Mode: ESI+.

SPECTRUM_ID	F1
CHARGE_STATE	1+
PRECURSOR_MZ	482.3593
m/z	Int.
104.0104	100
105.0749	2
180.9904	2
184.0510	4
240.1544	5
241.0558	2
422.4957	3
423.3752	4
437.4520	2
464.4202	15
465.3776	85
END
Composition C24H53NO6P+; not identified further. This scan alone may not settle the call. RT 21.0 min.

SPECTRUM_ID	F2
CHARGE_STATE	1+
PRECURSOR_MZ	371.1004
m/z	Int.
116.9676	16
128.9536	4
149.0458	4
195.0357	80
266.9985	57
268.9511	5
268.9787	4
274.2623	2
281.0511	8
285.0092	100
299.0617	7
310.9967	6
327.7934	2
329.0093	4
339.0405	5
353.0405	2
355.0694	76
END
Likely siloxane background ion. RT 21.1 min.

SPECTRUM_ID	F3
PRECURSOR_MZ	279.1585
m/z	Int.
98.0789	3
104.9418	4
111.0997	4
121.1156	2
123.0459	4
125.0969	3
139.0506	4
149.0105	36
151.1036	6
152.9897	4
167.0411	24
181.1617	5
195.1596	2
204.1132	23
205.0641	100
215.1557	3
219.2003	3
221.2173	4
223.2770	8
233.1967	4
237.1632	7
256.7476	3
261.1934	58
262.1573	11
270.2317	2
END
Composition C16H23O4+; not identified further. This scan alone may not settle the call. Much of the strong signal is not assigned to this ion. RT 21.2 min.

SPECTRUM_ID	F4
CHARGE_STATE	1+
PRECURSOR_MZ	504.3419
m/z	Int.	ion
104.1066	30	C5H14NO+
445.2683	100	C21H43NaO6P+ (loss of C3H9N)
504.3422	12	precursor
END
A weak lead: LPC O-16:0, C24H52NO6P, [M+Na]+. RT 21.3 min.

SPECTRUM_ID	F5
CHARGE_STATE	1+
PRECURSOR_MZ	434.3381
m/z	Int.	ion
98.9837	14	H4O4P+
124.9996	58	C2H6O4P+
184.0730	61	C5H15NO4P+
185.0756	2
284.0739	1
297.7867	1
427.9029	1
434.3383	100	precursor
END
Ion C23H49NO4P+, likely [M+H]+ of C23H48NO4P; structure open. RT 21.3 min.
Candidates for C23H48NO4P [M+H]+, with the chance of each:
  30% oleylphosphocholine, CCCCCCCCC=CCCCCCCCCOP(=O)([O-])OCC[N+](C)(C)C
  70% something else

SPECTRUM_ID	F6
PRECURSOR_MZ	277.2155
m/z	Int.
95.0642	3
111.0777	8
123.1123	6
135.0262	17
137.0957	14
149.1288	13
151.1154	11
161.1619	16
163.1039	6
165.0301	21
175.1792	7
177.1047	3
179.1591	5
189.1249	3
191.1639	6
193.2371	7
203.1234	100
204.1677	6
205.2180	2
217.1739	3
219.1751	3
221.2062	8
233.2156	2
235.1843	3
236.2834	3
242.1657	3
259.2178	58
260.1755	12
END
Tentative composition C18H29O2+. Much of the strong signal is not assigned to this ion. RT 21.4 min.

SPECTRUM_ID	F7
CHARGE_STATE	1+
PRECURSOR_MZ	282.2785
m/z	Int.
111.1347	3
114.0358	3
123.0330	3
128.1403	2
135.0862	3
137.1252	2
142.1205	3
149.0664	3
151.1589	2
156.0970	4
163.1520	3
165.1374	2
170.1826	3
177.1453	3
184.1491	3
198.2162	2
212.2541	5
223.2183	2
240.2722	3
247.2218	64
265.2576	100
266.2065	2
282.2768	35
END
Tentative composition C18H36NO+. Much of the strong signal is not assigned to this ion. RT 21.4 min.

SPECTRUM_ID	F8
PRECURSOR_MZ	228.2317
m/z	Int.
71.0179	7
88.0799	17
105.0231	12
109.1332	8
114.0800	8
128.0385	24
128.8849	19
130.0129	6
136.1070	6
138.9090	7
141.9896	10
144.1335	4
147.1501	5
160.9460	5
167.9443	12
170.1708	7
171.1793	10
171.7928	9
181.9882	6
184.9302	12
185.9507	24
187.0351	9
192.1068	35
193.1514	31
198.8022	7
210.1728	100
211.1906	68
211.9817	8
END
Tentative composition C14H30NO+. RT 21.5 min.

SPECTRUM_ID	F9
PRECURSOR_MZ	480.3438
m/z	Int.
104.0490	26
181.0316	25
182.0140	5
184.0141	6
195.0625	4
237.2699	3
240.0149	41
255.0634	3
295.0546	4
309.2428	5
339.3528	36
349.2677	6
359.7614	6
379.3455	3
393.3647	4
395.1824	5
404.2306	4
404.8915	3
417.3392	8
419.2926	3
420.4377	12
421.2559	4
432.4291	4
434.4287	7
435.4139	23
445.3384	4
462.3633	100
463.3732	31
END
Composition C24H51NO6P+; not identified further. This scan alone may not settle the call. RT 21.6 min.

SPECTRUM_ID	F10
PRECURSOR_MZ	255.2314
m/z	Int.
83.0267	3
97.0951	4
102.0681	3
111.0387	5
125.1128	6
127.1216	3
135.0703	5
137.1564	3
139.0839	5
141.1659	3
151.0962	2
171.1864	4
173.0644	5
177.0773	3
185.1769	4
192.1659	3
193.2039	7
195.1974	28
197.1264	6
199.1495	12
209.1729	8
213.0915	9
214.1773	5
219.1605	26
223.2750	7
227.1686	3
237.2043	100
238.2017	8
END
Composition C16H31O2+; not identified further. This scan alone may not settle the call. Much of the strong signal is not assigned to this ion. RT 21.7 min.

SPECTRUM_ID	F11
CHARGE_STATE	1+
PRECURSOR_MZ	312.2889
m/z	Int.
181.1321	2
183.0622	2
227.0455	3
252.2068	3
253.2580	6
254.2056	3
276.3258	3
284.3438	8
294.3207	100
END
Tentative composition C19H38NO2+. RT 21.7 min.

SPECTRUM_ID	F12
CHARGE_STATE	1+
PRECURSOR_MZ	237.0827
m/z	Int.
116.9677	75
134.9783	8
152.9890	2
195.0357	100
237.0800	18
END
Reads as calcium adduct ion (CaC8H21O3S+). RT 21.7 min.

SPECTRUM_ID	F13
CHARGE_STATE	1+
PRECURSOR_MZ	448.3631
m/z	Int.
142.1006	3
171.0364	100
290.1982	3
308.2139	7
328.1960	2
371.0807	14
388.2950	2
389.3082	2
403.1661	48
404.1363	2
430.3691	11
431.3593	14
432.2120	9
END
Tentative composition C24H50NO6+. This scan alone may not settle the call. Much of the strong signal is not assigned to this ion. RT 21.8 min.

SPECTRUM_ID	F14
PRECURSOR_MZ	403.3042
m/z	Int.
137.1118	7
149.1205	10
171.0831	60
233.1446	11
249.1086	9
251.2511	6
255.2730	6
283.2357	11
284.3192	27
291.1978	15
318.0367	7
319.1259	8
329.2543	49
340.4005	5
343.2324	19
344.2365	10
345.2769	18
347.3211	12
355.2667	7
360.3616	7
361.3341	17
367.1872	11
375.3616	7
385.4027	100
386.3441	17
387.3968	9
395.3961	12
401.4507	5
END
Tentative composition C22H43O6+. This scan alone may not settle the call. Much of the strong signal is not assigned to this ion. RT 21.9 min.

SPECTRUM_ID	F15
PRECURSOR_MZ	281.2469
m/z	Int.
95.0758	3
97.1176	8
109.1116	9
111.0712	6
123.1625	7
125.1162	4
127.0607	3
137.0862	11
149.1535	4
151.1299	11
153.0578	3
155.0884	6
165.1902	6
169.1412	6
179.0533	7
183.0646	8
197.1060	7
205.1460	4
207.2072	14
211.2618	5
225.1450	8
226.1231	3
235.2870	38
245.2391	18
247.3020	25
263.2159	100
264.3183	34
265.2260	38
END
Composition C18H33O2+; not identified further. This scan alone may not settle the call. Much of the strong signal is not assigned to this ion. RT 21.9 min.

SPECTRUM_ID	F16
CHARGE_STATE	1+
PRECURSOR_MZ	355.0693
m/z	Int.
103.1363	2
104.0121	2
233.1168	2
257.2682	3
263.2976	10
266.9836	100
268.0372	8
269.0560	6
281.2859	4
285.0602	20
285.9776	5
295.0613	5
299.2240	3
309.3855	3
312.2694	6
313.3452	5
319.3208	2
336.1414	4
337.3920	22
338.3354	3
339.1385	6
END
Likely siloxane background ion. This scan alone may not settle the call. RT 22.0 min.

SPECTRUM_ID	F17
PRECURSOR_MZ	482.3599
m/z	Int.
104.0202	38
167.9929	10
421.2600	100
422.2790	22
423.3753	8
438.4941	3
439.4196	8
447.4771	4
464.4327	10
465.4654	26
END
Composition C24H53NO6P+; not identified further. This scan alone may not settle the call. Much of the strong signal is not assigned to this ion. RT 22.1 min.

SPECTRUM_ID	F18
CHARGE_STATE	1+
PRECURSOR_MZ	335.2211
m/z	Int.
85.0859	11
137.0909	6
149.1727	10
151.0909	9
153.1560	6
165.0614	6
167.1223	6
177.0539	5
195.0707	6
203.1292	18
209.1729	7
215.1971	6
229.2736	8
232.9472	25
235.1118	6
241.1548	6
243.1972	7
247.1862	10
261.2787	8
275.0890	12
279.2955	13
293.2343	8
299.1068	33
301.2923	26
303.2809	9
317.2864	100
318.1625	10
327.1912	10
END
Tentative composition C20H31O4+. This scan alone may not settle the call. RT 22.1 min.

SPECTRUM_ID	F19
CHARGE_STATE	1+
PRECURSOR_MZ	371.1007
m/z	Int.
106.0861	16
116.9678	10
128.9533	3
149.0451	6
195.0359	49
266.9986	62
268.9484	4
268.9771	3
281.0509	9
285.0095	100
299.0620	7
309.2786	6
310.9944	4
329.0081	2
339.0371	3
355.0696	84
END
Likely siloxane background ion. RT 22.2 min.

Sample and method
Sample origin: Homo sapiens
Instrument: LTQ Orbitrap Velos
Study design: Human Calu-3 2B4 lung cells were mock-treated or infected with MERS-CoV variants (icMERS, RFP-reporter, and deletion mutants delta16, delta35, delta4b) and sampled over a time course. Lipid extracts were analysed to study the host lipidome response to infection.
Treatment: MERS-CoV delta35 mutant infection
Method: lipidomics, positive mode
Material: Calu-3 2B4 cells
Time: 0 hours
Dataset: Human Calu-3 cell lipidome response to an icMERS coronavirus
